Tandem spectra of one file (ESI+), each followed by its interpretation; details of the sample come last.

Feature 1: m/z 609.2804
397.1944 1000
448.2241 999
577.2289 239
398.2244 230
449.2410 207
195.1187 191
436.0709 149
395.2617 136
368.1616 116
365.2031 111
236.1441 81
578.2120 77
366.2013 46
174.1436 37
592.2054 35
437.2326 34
[M+H]+ of C33H40N2O9; best candidate, uncertain: Reserpine, COC(=O)C1C2CC3c4[nH]c5cc(OC)ccc5c4CCN3CC2CC(OC(=O)c2cc(OC)c(OC)c(OC)c2)C1OC. This scan alone may not settle the call. Retention time: 1611 s. Collision energy 35.
Fragment ions: m/z 195.1187 C15H15+ | m/z 236.1441 C17H18N+ | m/z 365.2031 C26H25N2+ | m/z 449.2410 C27H33N2O4+
Structure candidates for C33H40N2O9 [M+H]+, most likely first: 0.51 Reserpine, COC(=O)C1C2CC3c4[nH]c5cc(OC)ccc5c4CCN3CC2CC(OC(=O)c2cc(OC)c(OC)c(OC)c2)C1OC | 0.18 Methoserpidine, COC(=O)C1C2CC3c4[nH]c5ccc(OC)cc5c4CCN3CC2CC(OC(=O)c2cc(OC)c(OC)c(OC)c2)C1OC | 0.03 COC(=O)C1=C(OC)C(OC(=O)c2cc(OC)c(OC)c(OC)c2)CC2CN3CCC4c5ccc(OC)cc5NC4C3CC12 | 0.03 COC(=O)C1C2CC3C4N=c5cc(OC)ccc5=C4CCN3CC2CC(OC(=O)c2cc(OC)c(OC)c(OC)c2)C1OC | 0.25 not listed

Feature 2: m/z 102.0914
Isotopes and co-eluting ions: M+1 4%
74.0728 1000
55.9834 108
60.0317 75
Tentative composition C5H12NO+. Retention time: 1594 s. Collision energy 35.
Structure candidates for C5H11NO [M+H]+, most likely first: 0.15 Pentanamide, CCCCC(N)=O | 0.05 1-amino-3-methylbut-3-en-2-ol, C=C(C)C(O)CN | 0.04 Isovaleramide, CC(C)CC(N)=O | 0.04 N-Methylmorpholine, CN1CCOCC1 | 0.72 not listed

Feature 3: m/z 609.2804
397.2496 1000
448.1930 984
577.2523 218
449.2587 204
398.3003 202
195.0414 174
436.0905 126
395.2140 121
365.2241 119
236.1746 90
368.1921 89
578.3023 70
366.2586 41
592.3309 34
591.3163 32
[M+H]+ of C33H40N2O9; best candidate, uncertain: Reserpine, COC(=O)C1C2CC3c4[nH]c5cc(OC)ccc5c4CCN3CC2CC(OC(=O)c2cc(OC)c(OC)c(OC)c2)C1OC. This scan alone may not settle the call. Retention time: 1595 s. Collision energy 35.
Fragment ions: m/z 195.0414 C8H7N2O4+ | m/z 368.1921 C15H30NO9+ | m/z 449.2587 C31H33N2O+ | m/z 577.2523 C32H37N2O8+ (CH4O lost)
Structure candidates for C33H40N2O9 [M+H]+, most likely first: 0.51 Reserpine, COC(=O)C1C2CC3c4[nH]c5cc(OC)ccc5c4CCN3CC2CC(OC(=O)c2cc(OC)c(OC)c(OC)c2)C1OC | 0.12 Methoserpidine, COC(=O)C1C2CC3c4[nH]c5ccc(OC)cc5c4CCN3CC2CC(OC(=O)c2cc(OC)c(OC)c(OC)c2)C1OC | 0.37 not listed

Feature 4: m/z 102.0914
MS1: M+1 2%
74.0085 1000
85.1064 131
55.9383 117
Tentative composition C5H12NO+. Much of the strong signal is not assigned to this ion. Retention time: 1608 s. Collision energy 35.

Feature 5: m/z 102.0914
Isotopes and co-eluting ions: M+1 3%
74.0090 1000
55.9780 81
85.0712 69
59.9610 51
Tentative composition C5H12NO+. Much of the strong signal is not assigned to this ion. Retention time: 1599 s. Collision energy 35.

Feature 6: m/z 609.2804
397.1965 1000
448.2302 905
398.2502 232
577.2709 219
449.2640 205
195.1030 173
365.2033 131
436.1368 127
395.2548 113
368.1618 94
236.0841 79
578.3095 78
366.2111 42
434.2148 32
[M+H]+ of C33H40N2O9; best candidate, uncertain: Reserpine, COC(=O)C1C2CC3c4[nH]c5cc(OC)ccc5c4CCN3CC2CC(OC(=O)c2cc(OC)c(OC)c(OC)c2)C1OC. This scan alone may not settle the call. Retention time: 1608 s. Collision energy 35.
Fragment ions: m/z 195.1030 C11H15O3+ | m/z 365.2033 C26H25N2+ | m/z 366.2111 C16H32NO8+ | m/z 436.1368 C24H22NO7+
Structure candidates for C33H40N2O9 [M+H]+, most likely first: 0.50 Reserpine, COC(=O)C1C2CC3c4[nH]c5cc(OC)ccc5c4CCN3CC2CC(OC(=O)c2cc(OC)c(OC)c(OC)c2)C1OC | 0.18 Methoserpidine, COC(=O)C1C2CC3c4[nH]c5ccc(OC)cc5c4CCN3CC2CC(OC(=O)c2cc(OC)c(OC)c(OC)c2)C1OC | 0.03 COC(=O)C1=C(OC)C(OC(=O)c2cc(OC)c(OC)c(OC)c2)CC2CN3CCC4c5ccc(OC)cc5NC4C3CC12 | 0.03 COC(=O)C1C2CC3C4N=c5cc(OC)ccc5=C4CCN3CC2CC(OC(=O)c2cc(OC)c(OC)c(OC)c2)C1OC | 0.26 not listed

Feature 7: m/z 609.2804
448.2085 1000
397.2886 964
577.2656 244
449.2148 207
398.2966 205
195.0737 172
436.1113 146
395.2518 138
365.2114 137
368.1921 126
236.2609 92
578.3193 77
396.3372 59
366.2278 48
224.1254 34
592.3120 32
[M+H]+ of C33H40N2O9; best candidate, uncertain: Reserpine, COC(=O)C1C2CC3c4[nH]c5cc(OC)ccc5c4CCN3CC2CC(OC(=O)c2cc(OC)c(OC)c(OC)c2)C1OC. This scan alone may not settle the call. Retention time: 1615 s. Collision energy 35.
Fragment ions: m/z 365.2114 C24H29O3+ | m/z 366.2278 C20H32NO5+ | m/z 368.1921 C15H30NO9+
Structure candidates for C33H40N2O9 [M+H]+, most likely first: 0.52 Reserpine, COC(=O)C1C2CC3c4[nH]c5cc(OC)ccc5c4CCN3CC2CC(OC(=O)c2cc(OC)c(OC)c(OC)c2)C1OC | 0.09 Methoserpidine, COC(=O)C1C2CC3c4[nH]c5ccc(OC)cc5c4CCN3CC2CC(OC(=O)c2cc(OC)c(OC)c(OC)c2)C1OC | 0.39 not listed

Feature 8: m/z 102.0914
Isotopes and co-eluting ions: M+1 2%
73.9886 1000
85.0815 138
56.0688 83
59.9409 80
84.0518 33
Tentative composition C5H12NO+. Much of the strong signal is not assigned to this ion. Retention time: 1605 s. Collision energy 35.

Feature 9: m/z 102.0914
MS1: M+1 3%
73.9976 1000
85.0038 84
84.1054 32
Tentative composition C5H12NO+. This scan alone may not settle the call. Much of the strong signal is not assigned to this ion. Retention time: 1600 s. Collision energy 35.

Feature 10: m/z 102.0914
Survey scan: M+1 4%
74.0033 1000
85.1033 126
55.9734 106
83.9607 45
Tentative composition C5H12NO+. This scan alone may not settle the call. Much of the strong signal is not assigned to this ion. Retention time: 1604 s. Collision energy 35.

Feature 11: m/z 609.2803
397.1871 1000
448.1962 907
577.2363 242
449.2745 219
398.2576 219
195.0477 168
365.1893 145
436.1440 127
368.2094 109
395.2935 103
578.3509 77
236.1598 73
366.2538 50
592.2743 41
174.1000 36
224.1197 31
[M+H]+ of C33H40N2O9; best candidate, uncertain: Reserpine, COC(=O)C1C2CC3c4[nH]c5cc(OC)ccc5c4CCN3CC2CC(OC(=O)c2cc(OC)c(OC)c(OC)c2)C1OC. This scan alone may not settle the call. Retention time: 1606 s. Collision energy 35.
Fragment ions: m/z 448.1962 C23H30NO8+
Structure candidates for C33H40N2O9 [M+H]+, most likely first: 0.58 Reserpine, COC(=O)C1C2CC3c4[nH]c5cc(OC)ccc5c4CCN3CC2CC(OC(=O)c2cc(OC)c(OC)c(OC)c2)C1OC | 0.42 not listed

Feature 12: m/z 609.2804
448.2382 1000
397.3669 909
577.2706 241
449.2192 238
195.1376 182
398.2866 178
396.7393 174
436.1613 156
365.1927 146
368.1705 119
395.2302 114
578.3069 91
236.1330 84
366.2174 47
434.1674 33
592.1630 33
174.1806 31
Tentative composition C33H41N2O9+. This scan alone may not settle the call. Retention time: 1600 s. Collision energy 35.
Fragment ions: m/z 195.1376 C12H19O2+ | m/z 368.1705 C18H26NO7+ | m/z 398.2866 C29H36N+ | m/z 436.1613 C21H26NO9+
Structure candidates for C33H40N2O9 [M+H]+, most likely first: 0.26 Reserpine, COC(=O)C1C2CC3c4[nH]c5cc(OC)ccc5c4CCN3CC2CC(OC(=O)c2cc(OC)c(OC)c(OC)c2)C1OC | 0.17 Methoserpidine, COC(=O)C1C2CC3c4[nH]c5ccc(OC)cc5c4CCN3CC2CC(OC(=O)c2cc(OC)c(OC)c(OC)c2)C1OC | 0.03 COC(=O)C1C2CC3c4[nH]c5cc(CO)ccc5c4CCN3CC2CC(OC(=O)c2cc(OC)c(OC)c(OC)c2)C1OC | 0.03 COC(=O)C1C2CC3C4N=c5cc(OC)ccc5=C4CCN3CC2CC(OC(=O)c2cc(OC)c(OC)c(OC)c2)C1OC | 0.51 not listed

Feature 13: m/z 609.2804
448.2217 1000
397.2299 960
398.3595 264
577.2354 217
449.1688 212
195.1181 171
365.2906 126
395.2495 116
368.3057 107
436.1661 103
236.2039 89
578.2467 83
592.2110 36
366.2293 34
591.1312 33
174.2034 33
[M+H]+ of C33H40N2O9; best candidate, uncertain: Reserpine, COC(=O)C1C2CC3c4[nH]c5cc(OC)ccc5c4CCN3CC2CC(OC(=O)c2cc(OC)c(OC)c(OC)c2)C1OC. This scan alone may not settle the call. Retention time: 1610 s. Collision energy 35.
Fragment ions: m/z 195.1181 C15H15+ | m/z 395.2495 C28H31N2+ | m/z 449.1688 C25H25N2O6+
Structure candidates for C33H40N2O9 [M+H]+, most likely first: 0.51 Reserpine, COC(=O)C1C2CC3c4[nH]c5cc(OC)ccc5c4CCN3CC2CC(OC(=O)c2cc(OC)c(OC)c(OC)c2)C1OC | 0.18 Methoserpidine, COC(=O)C1C2CC3c4[nH]c5ccc(OC)cc5c4CCN3CC2CC(OC(=O)c2cc(OC)c(OC)c(OC)c2)C1OC | 0.03 COC(=O)C1=C(OC)C(OC(=O)c2cc(OC)c(OC)c(OC)c2)CC2CN3CCC4c5ccc(OC)cc5NC4C3CC12 | 0.03 COC(=O)C1C2CC3C4N=c5cc(OC)ccc5=C4CCN3CC2CC(OC(=O)c2cc(OC)c(OC)c(OC)c2)C1OC | 0.25 not listed

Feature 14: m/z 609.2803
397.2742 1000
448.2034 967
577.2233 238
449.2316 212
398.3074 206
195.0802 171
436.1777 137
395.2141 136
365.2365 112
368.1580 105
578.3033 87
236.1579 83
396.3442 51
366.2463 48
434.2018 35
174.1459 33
[M+H]+ of C33H40N2O9; best candidate, uncertain: Reserpine, COC(=O)C1C2CC3c4[nH]c5cc(OC)ccc5c4CCN3CC2CC(OC(=O)c2cc(OC)c(OC)c(OC)c2)C1OC. This scan alone may not settle the call. Retention time: 1613 s. Collision energy 35.
Fragment ions: m/z 195.0802 C14H11O+ | m/z 397.2742 C26H37O3+ | m/z 436.1777 C25H26NO6+
Structure candidates for C33H40N2O9 [M+H]+, most likely first: 0.52 Reserpine, COC(=O)C1C2CC3c4[nH]c5cc(OC)ccc5c4CCN3CC2CC(OC(=O)c2cc(OC)c(OC)c(OC)c2)C1OC | 0.09 Methoserpidine, COC(=O)C1C2CC3c4[nH]c5ccc(OC)cc5c4CCN3CC2CC(OC(=O)c2cc(OC)c(OC)c(OC)c2)C1OC | 0.39 not listed

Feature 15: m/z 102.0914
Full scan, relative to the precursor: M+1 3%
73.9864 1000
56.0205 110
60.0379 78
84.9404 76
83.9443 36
Tentative composition C5H12NO+. Much of the strong signal is not assigned to this ion. Retention time: 1602 s. Collision energy 35.

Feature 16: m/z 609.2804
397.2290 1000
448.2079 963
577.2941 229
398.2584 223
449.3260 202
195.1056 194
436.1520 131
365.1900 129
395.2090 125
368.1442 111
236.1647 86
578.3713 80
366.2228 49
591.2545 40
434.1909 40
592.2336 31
[M+H]+ of C33H40N2O9; best candidate, uncertain: Reserpine, COC(=O)C1C2CC3c4[nH]c5cc(OC)ccc5c4CCN3CC2CC(OC(=O)c2cc(OC)c(OC)c(OC)c2)C1OC. This scan alone may not settle the call. Retention time: 1598 s. Collision energy 35.
Fragment ions: m/z 236.1647 C14H22NO2+ | m/z 366.2228 C27H28N+ | m/z 397.2290 C27H29N2O+
Structure candidates for C33H40N2O9 [M+H]+, most likely first: 0.52 Reserpine, COC(=O)C1C2CC3c4[nH]c5cc(OC)ccc5c4CCN3CC2CC(OC(=O)c2cc(OC)c(OC)c(OC)c2)C1OC | 0.10 Methoserpidine, COC(=O)C1C2CC3c4[nH]c5ccc(OC)cc5c4CCN3CC2CC(OC(=O)c2cc(OC)c(OC)c(OC)c2)C1OC | 0.38 not listed

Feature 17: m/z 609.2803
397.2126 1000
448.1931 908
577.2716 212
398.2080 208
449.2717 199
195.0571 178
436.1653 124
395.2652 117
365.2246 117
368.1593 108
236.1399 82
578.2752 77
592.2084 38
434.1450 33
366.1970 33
[M+H]+ of C33H40N2O9; best candidate, uncertain: Reserpine, COC(=O)C1C2CC3c4[nH]c5cc(OC)ccc5c4CCN3CC2CC(OC(=O)c2cc(OC)c(OC)c(OC)c2)C1OC. Retention time: 1603 s. Collision energy 35.
Fragment ions: m/z 195.0571 C12H7N2O+
Structure candidates for C33H40N2O9 [M+H]+, most likely first: 0.56 Reserpine, COC(=O)C1C2CC3c4[nH]c5cc(OC)ccc5c4CCN3CC2CC(OC(=O)c2cc(OC)c(OC)c(OC)c2)C1OC | 0.04 Methoserpidine, COC(=O)C1C2CC3c4[nH]c5ccc(OC)cc5c4CCN3CC2CC(OC(=O)c2cc(OC)c(OC)c(OC)c2)C1OC | 0.40 not listed

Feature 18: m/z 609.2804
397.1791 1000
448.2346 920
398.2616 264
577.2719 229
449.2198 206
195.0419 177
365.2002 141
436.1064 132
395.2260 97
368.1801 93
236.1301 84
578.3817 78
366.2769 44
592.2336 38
[M+H]+ of C33H40N2O9; best candidate, uncertain: Reserpine, COC(=O)C1C2CC3c4[nH]c5cc(OC)ccc5c4CCN3CC2CC(OC(=O)c2cc(OC)c(OC)c(OC)c2)C1OC. This scan alone may not settle the call. Retention time: 1597 s. Collision energy 35.
Fragment ions: m/z 195.0419 C8H7N2O4+ | m/z 365.2002 C26H25N2+ | m/z 366.2769 C25H36NO+ | m/z 436.1064 C23H18NO8+ | m/z 448.2346 C24H34NO7+
Structure candidates for C33H40N2O9 [M+H]+, most likely first: 0.51 Reserpine, COC(=O)C1C2CC3c4[nH]c5cc(OC)ccc5c4CCN3CC2CC(OC(=O)c2cc(OC)c(OC)c(OC)c2)C1OC | 0.12 Methoserpidine, COC(=O)C1C2CC3c4[nH]c5ccc(OC)cc5c4CCN3CC2CC(OC(=O)c2cc(OC)c(OC)c(OC)c2)C1OC | 0.37 not listed

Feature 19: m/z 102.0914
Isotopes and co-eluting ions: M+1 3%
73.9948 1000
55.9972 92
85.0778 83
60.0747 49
Tentative composition C5H12NO+. Much of the strong signal is not assigned to this ion. Retention time: 1596 s. Collision energy 35.

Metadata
Study organism: Cucurbita maxima
Acquired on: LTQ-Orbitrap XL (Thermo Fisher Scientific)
Sample: tissue: fruit; isolate: KDRI2022_SE67_CM0001; organism: Cucurbita maxima; treatment: raw
Data set: LC-MS analysis of boiled squash
